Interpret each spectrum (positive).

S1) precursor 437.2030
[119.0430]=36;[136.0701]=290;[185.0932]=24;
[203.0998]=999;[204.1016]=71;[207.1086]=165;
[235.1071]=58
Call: C20H29N4O7+; most likely C20H28N4O7 as [M+H]+. No structure assigned. Elutes at 36 s.

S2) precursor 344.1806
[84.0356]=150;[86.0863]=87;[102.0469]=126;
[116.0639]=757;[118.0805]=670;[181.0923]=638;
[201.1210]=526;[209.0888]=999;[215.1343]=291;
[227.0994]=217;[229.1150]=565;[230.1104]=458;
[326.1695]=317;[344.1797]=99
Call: C15H26N3O6+; most likely C15H25N3O6 as [M+H]+. No structure assigned. Much of the strong signal is not assigned to this ion. Elutes at 33 s.

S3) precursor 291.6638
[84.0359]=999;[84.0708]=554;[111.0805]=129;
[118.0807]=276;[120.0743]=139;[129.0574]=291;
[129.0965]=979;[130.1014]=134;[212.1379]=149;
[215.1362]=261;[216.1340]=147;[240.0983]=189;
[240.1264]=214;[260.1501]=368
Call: No annotation. Elutes at 45 s.

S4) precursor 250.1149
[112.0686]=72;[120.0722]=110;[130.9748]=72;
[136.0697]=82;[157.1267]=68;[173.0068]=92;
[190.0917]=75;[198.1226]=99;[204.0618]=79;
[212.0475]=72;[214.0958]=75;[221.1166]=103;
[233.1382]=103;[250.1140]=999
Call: Tentative composition C10H17N3NaO3+. Another ion of the same compound would help confirm this. Elutes at 41 s.

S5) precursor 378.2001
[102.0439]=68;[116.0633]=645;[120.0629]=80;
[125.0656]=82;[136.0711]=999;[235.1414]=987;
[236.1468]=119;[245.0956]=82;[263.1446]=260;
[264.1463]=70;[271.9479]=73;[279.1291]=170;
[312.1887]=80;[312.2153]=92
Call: [M+H]+ of C19H27N3O5; a weak lead is Tyr-Val-Pro, CC(C)C(NC(=O)C(N)Cc1ccc(O)cc1)C(=O)N1CCCC1C(=O)O or something close to it. A better scan would help confirm this. (p = 0.59). Elutes at 83 s.
Peak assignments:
  136.0711: C3H10N3O3+
  245.0956: C18H13O+
  312.1887: C15H26N3O4+
Ranked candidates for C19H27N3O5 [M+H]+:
  Tyr-Val-Pro, CC(C)C(NC(=O)C(N)Cc1ccc(O)cc1)C(=O)N1CCCC1C(=O)O 0.59
  Val-Tyr-Pro, CC(C)C(N)C(=O)NC(Cc1ccc(O)cc1)C(=O)N1CCCC1C(=O)O 0.05
  other 0.36

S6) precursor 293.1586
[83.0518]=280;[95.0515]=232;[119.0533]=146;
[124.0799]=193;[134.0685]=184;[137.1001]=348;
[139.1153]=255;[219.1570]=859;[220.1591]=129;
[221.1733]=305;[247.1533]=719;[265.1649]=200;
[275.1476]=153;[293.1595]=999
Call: Tentative composition C14H21N4O3+. A better scan would help confirm this. Elutes at 53 s.

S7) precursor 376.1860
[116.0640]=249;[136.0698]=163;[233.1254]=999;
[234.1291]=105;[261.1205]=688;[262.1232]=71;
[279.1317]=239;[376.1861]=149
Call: [M+H]+ of C19H25N3O5; a weak lead is Pro-Tyr-Pro, O=C(NC(Cc1ccc(O)cc1)C(=O)N1CCCC1C(=O)O)C1CCCN1 or something close to it. A better scan would help confirm this. (p = 0.55). Elutes at 68 s.
Peak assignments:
  279.1317: C14H19N2O4+
  376.1861: C19H26N3O5+ (precursor)
Ranked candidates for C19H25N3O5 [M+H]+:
  Pro-Tyr-Pro, O=C(NC(Cc1ccc(O)cc1)C(=O)N1CCCC1C(=O)O)C1CCCN1 0.55
  Tyr-Pro-Pro, NC(Cc1ccc(O)cc1)C(=O)N1CCCC1C(=O)N1CCCC1C(=O)O 0.03
  other 0.42

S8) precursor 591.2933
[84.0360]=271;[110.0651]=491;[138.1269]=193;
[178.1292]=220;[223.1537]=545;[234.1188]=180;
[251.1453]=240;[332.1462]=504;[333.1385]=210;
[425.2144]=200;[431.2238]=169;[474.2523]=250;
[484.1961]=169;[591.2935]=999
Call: No annotation. Elutes at 80 s.

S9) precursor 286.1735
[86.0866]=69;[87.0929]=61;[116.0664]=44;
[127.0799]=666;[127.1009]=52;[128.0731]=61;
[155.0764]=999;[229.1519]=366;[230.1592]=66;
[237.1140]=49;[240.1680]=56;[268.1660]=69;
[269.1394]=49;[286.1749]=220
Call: C13H24N3O4+; most likely C13H23N3O4 as [M+H]+. No structure assigned. Much of the strong signal is not assigned to this ion. Elutes at 53 s.

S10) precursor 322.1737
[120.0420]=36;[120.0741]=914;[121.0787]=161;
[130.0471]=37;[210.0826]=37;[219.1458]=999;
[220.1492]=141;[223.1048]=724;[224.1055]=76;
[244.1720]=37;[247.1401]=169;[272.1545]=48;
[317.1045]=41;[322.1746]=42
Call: Tentative composition C16H24N3O4+. A better scan would help confirm this. Much of the strong signal is not assigned to this ion. Elutes at 72 s.

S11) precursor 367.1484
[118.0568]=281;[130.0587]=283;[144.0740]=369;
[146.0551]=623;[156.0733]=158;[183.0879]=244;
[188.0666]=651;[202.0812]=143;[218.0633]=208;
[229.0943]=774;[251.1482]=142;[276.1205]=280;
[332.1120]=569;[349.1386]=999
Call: [M+H]+ of C17H22N2O7; a weak lead is 1-beta-D-Glucopyranosyl-L-tryptophan, NC(Cc1cn(C2OC(CO)C(O)C(O)C2O)c2ccccc12)C(=O)O or something close to it. (p = 0.57). Elutes at 48 s.
Peak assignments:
  183.0879: C9H13NO3+•
  229.0943: C10H15NO5+•
  276.1205: C15H18NO4+
  332.1120: C17H18NO6+
  349.1386: C17H21N2O6+
Ranked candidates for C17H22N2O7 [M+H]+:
  1-beta-D-Glucopyranosyl-L-tryptophan, NC(Cc1cn(C2OC(CO)C(O)C(O)C2O)c2ccccc12)C(=O)O 0.43
  O=C(O)C(Cc1c[nH]c2ccccc12)NCC(=O)C(O)C(O)C(O)CO 0.04
  other 0.53

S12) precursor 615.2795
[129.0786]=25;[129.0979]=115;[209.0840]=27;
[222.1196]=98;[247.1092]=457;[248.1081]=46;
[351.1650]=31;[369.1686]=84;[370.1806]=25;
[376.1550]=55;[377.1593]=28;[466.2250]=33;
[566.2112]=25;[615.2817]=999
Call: C26H43N6O9S+; most likely C26H42N6O9S as [M+H]+. No structure assigned. Likely class: Polypeptides. A better scan would help confirm this. (p = 0.86). Elutes at 86 s.
Peak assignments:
  222.1196: C6H16N5O4+
  615.2817: C26H43N6O9S+ (precursor)

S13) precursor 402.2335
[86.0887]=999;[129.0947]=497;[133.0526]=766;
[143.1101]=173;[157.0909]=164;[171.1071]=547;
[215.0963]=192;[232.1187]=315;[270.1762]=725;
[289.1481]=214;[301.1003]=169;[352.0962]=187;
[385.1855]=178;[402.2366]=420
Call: Tentative composition C17H32N5O6+. A better scan would help confirm this. Much of the strong signal is not assigned to this ion. Elutes at 61 s.

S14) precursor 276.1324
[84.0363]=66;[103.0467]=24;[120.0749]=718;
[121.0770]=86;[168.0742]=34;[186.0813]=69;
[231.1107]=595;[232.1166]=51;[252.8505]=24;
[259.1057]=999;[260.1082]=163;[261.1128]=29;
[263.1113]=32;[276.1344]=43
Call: C14H18N3O3+; most likely C14H17N3O3 as [M+H]+. No structure assigned. A better scan would help confirm this. (p = 0.76). Elutes at 70 s.
Peak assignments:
  231.1107: C13H15N2O2+
  259.1057: C14H15N2O3+
  276.1344: C14H18N3O3+ (precursor)

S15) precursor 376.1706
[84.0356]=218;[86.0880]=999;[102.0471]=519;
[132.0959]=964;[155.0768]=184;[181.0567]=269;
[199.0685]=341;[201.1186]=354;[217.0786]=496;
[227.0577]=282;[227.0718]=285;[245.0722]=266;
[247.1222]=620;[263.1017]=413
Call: C15H26N3O8+; most likely C15H25N3O8 as [M+H]+. No structure assigned. Elutes at 49 s.

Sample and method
Organism listed for the study: Homo sapiens
Instrument: maXis
Run details: medium: tryptic soy broth; material: culture supernatant; strain: Escherichia coli 83972 (Serotype ON:KN); method: C18 reverse phase, positive ESI, maXis Impact HD; extract: SPE, 100% methanol elution; setting: aerobic
Dataset: HMP cultures full set
Keywords: bacteria, cultures, gut
Repository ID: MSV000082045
